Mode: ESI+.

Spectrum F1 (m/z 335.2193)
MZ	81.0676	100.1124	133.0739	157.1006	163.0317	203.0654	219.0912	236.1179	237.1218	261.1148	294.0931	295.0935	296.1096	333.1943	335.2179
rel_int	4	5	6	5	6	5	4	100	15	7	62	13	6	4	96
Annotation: Best ion formula, uncertain: C18H32NaO4+. A better scan would help confirm this. RT = 5.9 min

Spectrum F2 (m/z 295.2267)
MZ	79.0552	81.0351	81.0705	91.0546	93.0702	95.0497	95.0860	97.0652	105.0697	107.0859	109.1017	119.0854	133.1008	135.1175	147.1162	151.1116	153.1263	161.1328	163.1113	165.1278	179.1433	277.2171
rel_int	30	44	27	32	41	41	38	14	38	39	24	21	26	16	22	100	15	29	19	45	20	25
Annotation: A weak lead: FA 18:3;O, C18H30O3, [M+H]+. RT = 6.7 min.
Assigned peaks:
  79.0552: C6H7+
  81.0705: C6H9+
  91.0546: C7H7+
  93.0702: C7H9+
  95.0497: C6H7O+
  95.0860: C7H11+
  97.0652: C6H9O+
  105.0697: C8H9+
  107.0859: C8H11+
  109.1017: C8H13+
  119.0854: C9H11+
  133.1008: C10H13+
  135.1175: C10H15+
  147.1162: C11H15+
  151.1116: C10H15O+
  161.1328: C12H17+
  163.1113: C11H15O+
  165.1278: C11H17O+
  179.1433: C12H19O+
  277.2171: C18H29O2+ loss of H2O

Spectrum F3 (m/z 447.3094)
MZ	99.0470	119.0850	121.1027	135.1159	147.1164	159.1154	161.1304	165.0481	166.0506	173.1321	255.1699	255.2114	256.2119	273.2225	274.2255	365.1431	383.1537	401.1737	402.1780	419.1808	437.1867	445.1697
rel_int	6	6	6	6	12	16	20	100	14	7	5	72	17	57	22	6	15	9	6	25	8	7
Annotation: The ion is C27H43O5+. A better scan would help confirm this. Much of the strong signal is not assigned to this ion. RT = 6.9 min

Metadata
Species named by the depositors: Rhinoceros
Instrument: maXis
Preparation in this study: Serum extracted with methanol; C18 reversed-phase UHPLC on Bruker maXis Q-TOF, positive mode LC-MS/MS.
Treatment: digested
Material: serum
Extract: methanol
Dataset: SD Zoo - Rhino serum - 2020
Accession: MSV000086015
